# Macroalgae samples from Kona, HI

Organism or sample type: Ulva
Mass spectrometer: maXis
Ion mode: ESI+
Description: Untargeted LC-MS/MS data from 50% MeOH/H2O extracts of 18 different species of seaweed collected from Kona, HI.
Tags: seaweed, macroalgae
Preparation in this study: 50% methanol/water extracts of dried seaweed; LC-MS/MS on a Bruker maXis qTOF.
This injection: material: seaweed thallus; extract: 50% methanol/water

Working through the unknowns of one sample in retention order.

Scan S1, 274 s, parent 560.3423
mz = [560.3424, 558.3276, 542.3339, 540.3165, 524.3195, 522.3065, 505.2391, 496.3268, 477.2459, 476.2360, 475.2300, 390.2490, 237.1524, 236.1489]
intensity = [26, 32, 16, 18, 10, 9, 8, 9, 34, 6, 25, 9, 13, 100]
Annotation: Ranked ion formulas (unconfirmed): C28H50NO10+ (score 0.88, explains 63%). If right, neutral C28H49NO10, [M+H]+.

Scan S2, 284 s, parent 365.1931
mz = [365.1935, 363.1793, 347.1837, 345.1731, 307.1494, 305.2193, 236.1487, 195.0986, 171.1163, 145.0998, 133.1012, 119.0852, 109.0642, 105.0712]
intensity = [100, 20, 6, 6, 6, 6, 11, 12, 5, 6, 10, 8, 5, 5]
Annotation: Ion formula probably C18H30NaO6+.

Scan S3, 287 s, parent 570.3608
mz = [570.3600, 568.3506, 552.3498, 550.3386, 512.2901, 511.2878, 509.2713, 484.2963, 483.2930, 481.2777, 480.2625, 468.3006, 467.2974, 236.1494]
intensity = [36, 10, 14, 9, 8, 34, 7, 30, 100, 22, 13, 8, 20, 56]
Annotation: Likely formula C28H53NO9 ([M+Na]+, ion C28H53NNaO9+). This ion alone may not settle the call.

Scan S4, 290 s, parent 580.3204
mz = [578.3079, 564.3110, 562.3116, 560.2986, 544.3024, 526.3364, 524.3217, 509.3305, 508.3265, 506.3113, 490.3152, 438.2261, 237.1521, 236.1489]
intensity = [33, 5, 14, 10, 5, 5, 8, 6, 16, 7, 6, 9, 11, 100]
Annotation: Ranked ion formulas (unconfirmed): C29H46N3O9+ (score 0.18, explains 77%). Precursor loses H2O to 562.3116.

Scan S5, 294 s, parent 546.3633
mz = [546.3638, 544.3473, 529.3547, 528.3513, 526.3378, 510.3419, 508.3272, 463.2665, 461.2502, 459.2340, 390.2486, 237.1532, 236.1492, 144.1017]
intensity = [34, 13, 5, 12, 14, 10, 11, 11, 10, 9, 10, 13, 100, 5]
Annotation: Likely formula C28H51NO9 ([M+H]+, ion C28H52NO9+).

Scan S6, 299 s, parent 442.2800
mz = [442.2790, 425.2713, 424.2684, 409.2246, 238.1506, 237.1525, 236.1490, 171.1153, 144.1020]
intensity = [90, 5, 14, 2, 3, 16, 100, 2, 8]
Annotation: Ion formula probably C23H40NO7+.

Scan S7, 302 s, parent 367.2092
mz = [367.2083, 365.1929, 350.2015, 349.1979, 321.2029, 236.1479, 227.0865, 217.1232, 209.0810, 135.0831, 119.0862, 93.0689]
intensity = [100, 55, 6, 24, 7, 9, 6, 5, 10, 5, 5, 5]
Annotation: Ion formula probably C18H32NaO6+.

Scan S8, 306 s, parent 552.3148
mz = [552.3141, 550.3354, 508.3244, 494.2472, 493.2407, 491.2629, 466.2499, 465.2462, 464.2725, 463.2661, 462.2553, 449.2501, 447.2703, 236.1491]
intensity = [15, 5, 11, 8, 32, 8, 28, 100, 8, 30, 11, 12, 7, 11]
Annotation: Ion formula probably C27H47NNaO9+.

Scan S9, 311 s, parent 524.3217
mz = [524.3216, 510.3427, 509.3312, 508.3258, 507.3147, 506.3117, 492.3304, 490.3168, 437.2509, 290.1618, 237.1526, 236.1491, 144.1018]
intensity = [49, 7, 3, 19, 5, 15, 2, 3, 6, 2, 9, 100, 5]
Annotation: Precursor loses H2O to 506.3117. Small ions: 144.1018 C7H14NO2+.

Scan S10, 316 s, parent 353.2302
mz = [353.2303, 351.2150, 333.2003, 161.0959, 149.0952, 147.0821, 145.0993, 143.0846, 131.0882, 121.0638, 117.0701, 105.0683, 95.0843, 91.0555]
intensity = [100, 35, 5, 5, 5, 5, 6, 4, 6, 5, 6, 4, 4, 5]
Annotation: Ion formula probably C20H33O5+. This ion alone may not settle the call.

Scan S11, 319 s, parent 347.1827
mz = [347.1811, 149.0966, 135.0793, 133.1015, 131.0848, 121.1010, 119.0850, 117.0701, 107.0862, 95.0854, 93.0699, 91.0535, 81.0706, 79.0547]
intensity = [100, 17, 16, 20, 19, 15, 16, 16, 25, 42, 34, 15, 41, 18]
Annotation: Likely formula C18H28O5 ([M+Na]+, ion C18H28NaO5+).

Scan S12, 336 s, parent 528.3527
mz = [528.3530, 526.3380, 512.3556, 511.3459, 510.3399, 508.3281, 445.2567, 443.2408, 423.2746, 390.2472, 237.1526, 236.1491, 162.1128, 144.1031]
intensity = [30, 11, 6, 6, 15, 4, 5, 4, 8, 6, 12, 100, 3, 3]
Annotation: A weak lead: LDGTS 18:3;O2, C28H49NO8, [M+H]+.

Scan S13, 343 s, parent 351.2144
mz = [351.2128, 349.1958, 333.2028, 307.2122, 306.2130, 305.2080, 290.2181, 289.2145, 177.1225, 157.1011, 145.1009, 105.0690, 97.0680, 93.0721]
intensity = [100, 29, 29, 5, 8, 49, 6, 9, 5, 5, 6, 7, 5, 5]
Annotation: Ion formula probably C18H32NaO5+.

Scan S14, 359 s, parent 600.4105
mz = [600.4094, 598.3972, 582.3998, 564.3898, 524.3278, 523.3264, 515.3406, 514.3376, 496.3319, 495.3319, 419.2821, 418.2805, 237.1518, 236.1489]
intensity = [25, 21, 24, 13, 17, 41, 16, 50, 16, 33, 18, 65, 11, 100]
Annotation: Precursor loses H2O to 582.3998, 2 H2O to 564.3898.

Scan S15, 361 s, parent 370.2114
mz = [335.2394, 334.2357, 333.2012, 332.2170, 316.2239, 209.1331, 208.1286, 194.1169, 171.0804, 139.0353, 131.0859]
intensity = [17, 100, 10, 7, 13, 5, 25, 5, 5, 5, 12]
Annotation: Ion formula probably C18H34ClNNaO3+.
